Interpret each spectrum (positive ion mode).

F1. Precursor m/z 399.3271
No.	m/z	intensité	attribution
1	399.3262	100	precursor
2	247.2420	36	C18H31+
3	135.1181	26
4	137.0594	18	C8H9O2+
5	191.1076	16
6	109.0657	15
7	107.0859	12	C8H11+
8	123.0421	11
9	95.0858	11	C7H11+
10	121.0993	11
11	173.0958	10	C12H13O+
12	149.1322	10	C11H17+
13	177.0902	9	C11H13O2+
14	136.1190	9
15	275.2342	9	C19H31O+
16	135.0782	8
17	97.0640	8	C6H9O+
18	175.1124	8	C12H15O+
What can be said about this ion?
Best ion formula, uncertain: C27H43O2+. tR 9.6 min.
Candidates, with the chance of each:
- Calcitriol, C=C1C(=CC=C2CCCC3(C)C2CCC3C(C)CCCC(C)(C)O)CC(O)CC1O as [M+H-H2O]+, p=0.10
- CC(C)CCCC(C)C1CCC2C3CCC45OC4C(=O)C=CC5(C)C3CCC12C as [M+H]+, p=0.04
- other, p=0.86

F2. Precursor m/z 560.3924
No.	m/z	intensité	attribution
1	560.3901	100	precursor
2	558.3757	31
3	260.1648	30	C16H22NO2+
4	448.2700	24	C25H38NO6+
5	446.2553	11	C25H36NO6+
6	449.2726	9
7	236.1292	9
8	179.0696	8	C10H11O3+
9	197.0814	8	C10H13O4+
10	161.1309	7	C12H17+
11	267.1239	7	C17H17NO2+•
12	276.1589	7	C16H22NO3+
13	286.1773	7	C18H24NO2+
14	500.3687	7	C31H50NO4+ loss of C2H4O2
15	501.2709	7
16	519.2585	6
17	235.1348	6	C17H17N+•
18	388.2451	6	C23H34NO4+
What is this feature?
Best ion formula, uncertain: C33H54NO6+. This scan alone may not settle the call. tR 9.7 min.

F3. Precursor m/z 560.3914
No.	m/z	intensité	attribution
1	560.3907	100	precursor
2	558.3763	21
3	500.3745	14	C31H50NO4+ loss of C2H4O2
4	236.1250	12
5	446.2523	11	C25H36NO6+
6	448.2668	9	C25H38NO6+
7	260.1653	9	C16H22NO2+
8	197.0793	8	C10H13O4+
9	388.2454	7	C23H34NO4+
10	123.0416	6
11	254.1412	6
12	336.1416	6	C17H22NO6+
13	334.1248	6	C17H20NO6+
14	268.1679	5	C18H22NO+
15	450.2686	5
16	190.1238	4
17	135.0818	4
18	449.2664	4
Annotation?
Best ion formula, uncertain: C33H54NO6+. This scan alone may not settle the call. tR 9.7 min.

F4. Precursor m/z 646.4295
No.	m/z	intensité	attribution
1	646.4287	100	precursor
2	586.4058	20	C33H57NNaO6+ loss of C2H4O2
3	262.1436	11	C15H20NO3+
4	644.4178	7
5	280.1531	7	C15H22NO4+
6	474.2836	5	C25H41NNaO6+
7	587.4142	5
8	216.1400	5
9	234.1484	4	C14H20NO2+
10	534.2971	3
11	253.1412	3
12	205.0882	3	C15H11N+•
13	362.1562	3	C17H25NNaO6+
14	135.1174	3	C10H15+
15	223.0961	2	C12H15O4+
16	584.3937	2
17	532.2958	2	C28H45NaO8+•
18	644.3513	2
Annotation?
Best ion formula, uncertain: C35H61NNaO8+. tR 9.7 min.

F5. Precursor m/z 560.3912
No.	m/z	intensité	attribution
1	560.3917	100	precursor
2	500.3709	21
3	236.1262	17
4	260.1640	14	C16H22NO2+
5	388.2463	13	C21H35NNaO4+
6	448.2658	11	C23H39NNaO6+
7	501.3743	10
8	558.3763	8
9	254.1370	6
10	305.1703	5	C16H26NaO4+
11	190.1230	4	C12H16NO+
12	389.2495	4
13	237.1301	3
14	449.2694	3
15	234.1111	3	C13H16NO3+
16	197.0791	3
17	208.1324	3	C12H18NO2+
18	276.1195	2	C13H19NNaO4+
What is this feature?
Ion C31H55NNaO6+, likely [M+Na]+ of C31H55NO6; structure open. tR 9.8 min.

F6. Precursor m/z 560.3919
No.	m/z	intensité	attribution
1	560.3912	100	precursor
2	260.1639	16	C16H22NO2+
3	236.1273	15	C13H18NO3+
4	500.3705	15
5	448.2673	12	C23H39NNaO6+
6	388.2460	7	C21H35NNaO4+
7	190.1217	7	C12H16NO+
8	175.0619	5	C10H9NO2+•
9	501.3756	4
10	558.3760	4
11	276.1199	4
12	305.1718	4
13	449.2722	4
14	208.1339	3	C12H18NO2+
15	321.2025	3
16	389.2501	3
17	163.1100	3	C11H15O+
18	254.1375	3	C13H20NO4+
Annotation?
Ion C31H55NNaO6+, likely [M+Na]+ of C31H55NO6; structure open. This scan alone may not settle the call. tR 9.8 min.

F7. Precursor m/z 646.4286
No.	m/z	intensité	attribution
1	646.4290	100	precursor
2	586.4117	27	C35H56NO6+ loss of H5NaO2
3	644.4118	23
4	262.1430	11	C15H20NO3+
5	280.1534	11	C15H22NO4+
6	474.2857	10
7	534.3013	8	C27H45NNaO8+
8	298.1659	8	C15H24NO5+
9	264.2670	8
10	584.3959	8
11	414.2653	7
12	587.4102	7	C33H58NNaO6+•
13	525.8981	6
14	543.9086	6
15	523.9057	6
16	174.1271	5	C12H16N+
17	364.2211	5
18	211.0923	5	C9H16NaO4+
Annotation?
Ion C35H61NNaO8+, likely [M+Na]+ of C35H61NO8; structure open. This scan alone may not settle the call. tR 9.8 min.

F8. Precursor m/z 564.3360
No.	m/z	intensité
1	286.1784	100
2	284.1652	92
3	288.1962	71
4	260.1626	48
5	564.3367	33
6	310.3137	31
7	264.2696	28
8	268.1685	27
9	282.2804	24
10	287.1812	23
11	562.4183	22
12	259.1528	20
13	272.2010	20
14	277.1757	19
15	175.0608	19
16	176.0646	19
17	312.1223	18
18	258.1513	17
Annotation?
Unassigned. tR 9.9 min.

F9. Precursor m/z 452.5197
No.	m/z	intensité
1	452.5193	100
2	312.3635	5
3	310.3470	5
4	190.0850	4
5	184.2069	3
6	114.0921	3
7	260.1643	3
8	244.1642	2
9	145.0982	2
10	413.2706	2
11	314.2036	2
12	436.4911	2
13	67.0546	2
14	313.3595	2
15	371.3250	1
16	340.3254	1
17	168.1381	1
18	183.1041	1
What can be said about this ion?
Best ion formula, uncertain: C31H66N+. tR 10.0 min.

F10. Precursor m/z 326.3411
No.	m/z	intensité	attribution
1	326.3412	100	precursor
2	186.1840	28	C11H24NO+
3	186.2199	23	C12H28N+
4	172.2039	14
5	102.0901	7	C5H12NO+
6	183.0583	4
7	284.2958	4	C18H38NO+ loss of C3H6
8	155.0695	3
9	139.0798	3
10	187.1877	3
11	169.1864	3
12	165.0550	3
13	197.0774	3
14	242.2512	3
15	137.0912	2
16	116.1079	2
17	181.0474	2
18	123.0483	2
Identity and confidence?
Best ion formula, uncertain: C21H44NO+. This scan alone may not settle the call. tR 10.0 min.

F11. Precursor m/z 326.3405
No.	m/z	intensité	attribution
1	326.3403	100	precursor
2	186.1838	25	C11H24NO+
3	186.2214	14	C12H28N+
4	172.2049	8	C11H26N+
5	102.0921	5	C5H12NO+
6	116.1056	4	C6H14NO+
7	88.0757	3	C4H10NO+
8	98.9854	3
9	255.1189	2
10	187.1880	2
11	213.0726	2
12	123.0423	2
13	284.2974	2
14	103.0950	2
15	209.0771	2
16	211.0552	2
17	237.1139	1
18	281.1765	1
Annotation?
Best ion formula, uncertain: C21H44NO+. This scan alone may not settle the call. tR 10.1 min.

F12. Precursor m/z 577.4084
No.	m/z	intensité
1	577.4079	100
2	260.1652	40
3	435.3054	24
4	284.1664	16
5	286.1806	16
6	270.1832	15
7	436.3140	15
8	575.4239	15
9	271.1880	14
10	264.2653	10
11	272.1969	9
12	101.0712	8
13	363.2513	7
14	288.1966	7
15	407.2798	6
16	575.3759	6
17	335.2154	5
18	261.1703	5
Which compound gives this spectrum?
By mass alone: 101.0712 C4H9N2O+. tR 10.1 min.

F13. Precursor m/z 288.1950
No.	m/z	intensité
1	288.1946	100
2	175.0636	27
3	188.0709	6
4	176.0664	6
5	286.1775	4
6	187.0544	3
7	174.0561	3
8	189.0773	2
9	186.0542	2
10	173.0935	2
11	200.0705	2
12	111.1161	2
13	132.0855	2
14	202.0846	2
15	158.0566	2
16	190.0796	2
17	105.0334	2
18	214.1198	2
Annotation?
The ion is C18H26NO2+. This scan alone may not settle the call. tR 10.1 min.

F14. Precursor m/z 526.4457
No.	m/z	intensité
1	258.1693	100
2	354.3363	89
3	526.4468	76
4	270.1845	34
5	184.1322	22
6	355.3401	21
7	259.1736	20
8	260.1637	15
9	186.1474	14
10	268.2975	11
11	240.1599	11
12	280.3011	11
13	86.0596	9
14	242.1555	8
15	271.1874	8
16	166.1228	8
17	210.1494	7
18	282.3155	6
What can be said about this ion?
Tentative formulas, best first: C31H60NO5+ (81% of fragment height). If C31H60NO5+: fragment formulas: 354.3363 C22H44NO2+, 282.3155 C19H40N+, 270.1845 C18H24NO+, 268.2975 C18H38N+, 260.1637 C16H22NO2+, 258.1693 C13H24NO4+, 240.1599 C13H22NO3+, 210.1494 C12H20NO2+, 186.1474 C10H20NO2+, 184.1322 C10H18NO2+, 166.1228 C10H16NO+. tR 10.2 min.

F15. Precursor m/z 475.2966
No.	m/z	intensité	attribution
1	363.1718	100	C20H28O4P+
2	307.1083	96	C16H20O4P+
3	251.0457	78	C12H12O4P+
4	364.1729	21
5	308.1106	19
6	252.0497	8
7	419.2400	8
8	473.3562	4
9	147.1152	4
10	420.2475	4
11	147.1280	3
12	309.1164	3
13	137.1339	3
Which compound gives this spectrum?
Ion C28H44O4P+, likely [M+H]+ of C28H43O4P; structure open. Likely class: Organic phosphoric acids and derivatives. tR 10.2 min.
Candidates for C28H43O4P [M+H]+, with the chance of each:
- bis(2,4-ditert-butylphenyl) hydrogen phosphate, CC(C)(C)c1ccc(OP(=O)(O)Oc2ccc(C(C)(C)C)cc2C(C)(C)C)c(C(C)(C)C)c1, p=0.30
- bis(2,6-ditert-butylphenyl) hydrogen phosphate, CC(C)(C)c1cccc(C(C)(C)C)c1OP(=O)(O)Oc1c(C(C)(C)C)cccc1C(C)(C)C, p=0.07
- CC(C)(C)CC(C)(C)c1ccc(OP(=O)(O)Oc2ccc(C(C)(C)CC(C)(C)C)cc2)cc1, p=0.04
- bis(3,5-ditert-butylphenyl) hydrogen phosphate, CC(C)(C)c1cc(OP(=O)(O)Oc2cc(C(C)(C)C)cc(C(C)(C)C)c2)cc(C(C)(C)C)c1, p=0.03
- other, p=0.56

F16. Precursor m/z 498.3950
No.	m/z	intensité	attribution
1	242.1527	100	C16H20NO+
2	243.1568	28
3	498.3939	11	precursor
4	496.4189	8
5	260.1644	7	C16H22NO2+
6	240.1378	6	C16H18NO+
7	159.0675	6
8	441.2153	5
9	268.1709	3
What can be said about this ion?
Best ion formula, uncertain: C32H52NO3+. tR 10.2 min.

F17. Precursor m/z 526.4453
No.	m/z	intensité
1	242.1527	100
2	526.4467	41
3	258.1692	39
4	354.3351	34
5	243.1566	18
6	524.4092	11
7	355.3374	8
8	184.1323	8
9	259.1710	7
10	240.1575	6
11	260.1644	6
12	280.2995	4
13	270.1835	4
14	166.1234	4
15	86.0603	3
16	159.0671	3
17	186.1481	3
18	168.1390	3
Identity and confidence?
Tentative formulas, best first: C31H60NO5+ (77% of fragment height). If C31H60NO5+: fragments: 354.3351 C22H44NO2+, 280.2995 C19H38N+, 260.1644 C16H22NO2+, 258.1692 C13H24NO4+, 242.1527 C16H20NO+, 240.1575 C13H22NO3+, 184.1323 C10H18NO2+. tR 10.2 min.

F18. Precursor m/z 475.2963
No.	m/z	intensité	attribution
1	363.1708	100	C20H28O4P+
2	307.1075	98	C16H20O4P+
3	251.0459	76	C12H12O4P+
4	364.1744	27
5	308.1120	19
6	419.2352	13	C24H36O4P+ loss of C4H8
7	252.0507	12
8	296.9142	5
9	420.2373	4
10	356.9303	4
11	375.9503	4
12	473.3499	4
13	381.1925	3
14	288.1932	3
Identity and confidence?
Ion C28H44O4P+, likely [M+H]+ of C28H43O4P; structure open. Likely class: Organic phosphoric acids and derivatives. tR 10.2 min.
Candidates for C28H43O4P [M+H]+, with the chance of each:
- bis(2,4-ditert-butylphenyl) hydrogen phosphate, CC(C)(C)c1ccc(OP(=O)(O)Oc2ccc(C(C)(C)C)cc2C(C)(C)C)c(C(C)(C)C)c1, p=0.30
- bis(2,6-ditert-butylphenyl) hydrogen phosphate, CC(C)(C)c1cccc(C(C)(C)C)c1OP(=O)(O)Oc1c(C(C)(C)C)cccc1C(C)(C)C, p=0.07
- CC(C)(C)CC(C)(C)c1ccc(OP(=O)(O)Oc2ccc(C(C)(C)CC(C)(C)C)cc2)cc1, p=0.04
- bis(3,5-ditert-butylphenyl) hydrogen phosphate, CC(C)(C)c1cc(OP(=O)(O)Oc2cc(C(C)(C)C)cc(C(C)(C)C)c2)cc(C(C)(C)C)c1, p=0.03
- other, p=0.56

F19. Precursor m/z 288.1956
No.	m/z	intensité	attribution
1	288.1950	100	precursor
2	175.0626	30	C10H9NO2+•
3	188.0725	8
4	187.0608	6
5	176.0658	5
6	189.0703	4
7	146.0609	3
8	174.0518	3
9	85.0317	3
10	175.0156	2
11	78.0449	2
12	186.0560	2
13	286.1868	2
14	159.0710	2
15	93.0699	2	C7H9+
16	148.0655	2
17	162.0633	2
18	190.0817	2
What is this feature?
The ion is C18H26NO2+. Likely class: Quinolines and derivatives. This scan alone may not settle the call. tR 10.3 min.

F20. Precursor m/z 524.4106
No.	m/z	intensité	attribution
1	242.1529	100	C16H20NO+
2	243.1569	19
3	524.4095	10	precursor
4	258.1692	9
5	354.3366	8	C22H44NO2+
6	270.1859	7	C18H24NO+
7	260.1637	6	C16H22NO2+
Which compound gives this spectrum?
Ion C34H54NO3+, likely [M+H]+ of C34H53NO3; structure open. This scan alone may not settle the call. tR 10.3 min.

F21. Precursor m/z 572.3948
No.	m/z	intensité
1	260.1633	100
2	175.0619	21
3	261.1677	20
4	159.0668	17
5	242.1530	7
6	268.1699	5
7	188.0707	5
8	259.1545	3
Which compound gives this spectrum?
Tentative formulas, best first: C34H54NO6+ (88% of fragment height). tR 10.3 min.

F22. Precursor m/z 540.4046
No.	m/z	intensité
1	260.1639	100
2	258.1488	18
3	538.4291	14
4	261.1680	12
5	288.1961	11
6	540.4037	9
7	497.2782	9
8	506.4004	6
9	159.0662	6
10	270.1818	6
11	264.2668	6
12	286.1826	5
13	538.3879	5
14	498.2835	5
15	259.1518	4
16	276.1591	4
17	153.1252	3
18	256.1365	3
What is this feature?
Tentative formulas, best first: C31H58NO4S+ (78% of fragment height). tR 10.3 min.

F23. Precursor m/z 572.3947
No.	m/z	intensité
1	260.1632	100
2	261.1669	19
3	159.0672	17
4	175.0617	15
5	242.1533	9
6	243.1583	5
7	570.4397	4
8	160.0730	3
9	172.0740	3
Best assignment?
Tentative formulas, best first: C34H54NO6+ (87% of fragment height). tR 10.3 min.

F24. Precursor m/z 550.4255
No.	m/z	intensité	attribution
1	270.1844	100	C18H24NO+
2	271.1881	20
3	550.4252	19	precursor
4	260.1644	8	C16H22NO2+
5	268.1689	7	C18H22NO+
6	244.1707	6
7	288.1942	5	C18H26NO2+
What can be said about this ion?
Best ion formula, uncertain: C36H56NO3+. tR 10.3 min.
Candidates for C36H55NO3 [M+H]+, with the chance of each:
- CCCCCC=CCC=CCCCCCCCC(=O)OCCCCCCCCCc1cc(=O)c2ccccc2[nH]1 (in silico), p=0.11
- other, p=0.89

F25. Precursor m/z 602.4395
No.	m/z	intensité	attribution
1	602.4388	100	precursor
2	490.3130	20	C26H45NNaO6+
3	288.1938	15
4	600.4267	9
5	525.8943	7
6	260.1646	6	C16H22NO2+
7	378.1968	4
8	296.1980	4
9	600.4664	4
10	270.1891	4
11	491.3237	4	C26H46NNaO6+•
12	360.1822	3
13	62.0629	3
14	489.3030	3	C26H44NNaO6+•
15	261.1706	3
16	298.1083	3
17	320.2294	3
18	122.0796	3	C4H12NO3+
Which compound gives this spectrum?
Best ion formula, uncertain: C34H61NNaO6+. This scan alone may not settle the call. tR 10.3 min.

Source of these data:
Species: Pseudomonas aeruginosa
Instrument: impact
Run details: setting: static 24-well plate, 37 C; strain: PAO1; medium: Soothill artificial sputum medium; porcine gastric mucin % w/v: 0.5; time: 72 h
Dataset: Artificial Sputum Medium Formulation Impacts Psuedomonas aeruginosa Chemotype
Tags: artificial sputum medium, ASM, Biofilm
